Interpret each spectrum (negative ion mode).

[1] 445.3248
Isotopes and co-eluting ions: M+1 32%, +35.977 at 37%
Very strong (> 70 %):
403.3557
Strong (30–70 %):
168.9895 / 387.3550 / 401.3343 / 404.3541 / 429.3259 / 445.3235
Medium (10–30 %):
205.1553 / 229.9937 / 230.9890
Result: Neutral losses: CO2 to 401.3343. It comes off at 183 s. CE 33.

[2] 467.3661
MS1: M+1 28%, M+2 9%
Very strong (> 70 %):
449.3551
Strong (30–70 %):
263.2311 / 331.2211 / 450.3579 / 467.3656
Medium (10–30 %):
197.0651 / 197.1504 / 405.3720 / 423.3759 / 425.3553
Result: Neutral losses: H2O to 449.3551, C2H2O to 425.3553, CO2 to 423.3759. It comes off at 187 s. CE 35.

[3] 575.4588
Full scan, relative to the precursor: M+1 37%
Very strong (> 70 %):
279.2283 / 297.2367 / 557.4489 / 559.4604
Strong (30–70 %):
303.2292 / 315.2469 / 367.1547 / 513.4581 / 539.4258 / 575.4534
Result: Neutral losses: H2O to 557.4489. It comes off at 188 s. CE 44.

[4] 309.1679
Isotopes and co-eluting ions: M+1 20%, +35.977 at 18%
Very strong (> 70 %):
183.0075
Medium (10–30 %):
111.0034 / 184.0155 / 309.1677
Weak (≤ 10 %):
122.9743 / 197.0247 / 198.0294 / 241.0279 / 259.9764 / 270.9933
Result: The ion is C17H25O5-. Some main peaks are unassigned, so the spectrum may be mixed. It comes off at 189 s. CE 22.

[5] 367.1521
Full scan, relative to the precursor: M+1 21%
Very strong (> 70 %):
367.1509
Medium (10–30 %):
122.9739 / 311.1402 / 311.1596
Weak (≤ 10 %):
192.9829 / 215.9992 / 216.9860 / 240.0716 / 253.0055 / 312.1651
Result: Ion formula probably C22H23O5-. It comes off at 191 s. CE 27.

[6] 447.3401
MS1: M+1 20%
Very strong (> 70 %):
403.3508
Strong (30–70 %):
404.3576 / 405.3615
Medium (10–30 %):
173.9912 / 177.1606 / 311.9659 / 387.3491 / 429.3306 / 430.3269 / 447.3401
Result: Neutral losses: H2O to 429.3306, CO2 to 403.3508. It comes off at 217 s. CE 33.

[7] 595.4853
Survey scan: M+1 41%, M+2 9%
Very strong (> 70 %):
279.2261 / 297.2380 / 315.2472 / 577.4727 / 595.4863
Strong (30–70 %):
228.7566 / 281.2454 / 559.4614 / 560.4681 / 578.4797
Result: The ion at 297.2380 would be the monomer if this is a proton-bound dimer. Neutral losses: H2O to 577.4727, 2 H2O to 559.4614. It comes off at 230 s. CE 45.

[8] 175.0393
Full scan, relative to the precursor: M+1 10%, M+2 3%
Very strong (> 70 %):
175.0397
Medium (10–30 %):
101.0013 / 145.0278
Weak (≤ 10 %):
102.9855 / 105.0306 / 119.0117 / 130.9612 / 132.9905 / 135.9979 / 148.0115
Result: Ion formula probably C10H7O3-. It comes off at 253 s. CE 12.

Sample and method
Sample origin: Homo sapiens
Instrument: Agilent 6550 QTOF
Study design: Case-control metabolomics of follicular fluid from women undergoing IVF, comparing women with unexplained infertility to controls whose male partners had abnormal semen parameters. Samples were analysed by HILIC and reversed-phase LC-MS/MS in positive and negative modes.
Sample metadata: method: HILIC negative mode; material: follicular fluid; fertility status: Control; sample source: Follicular fluid
Data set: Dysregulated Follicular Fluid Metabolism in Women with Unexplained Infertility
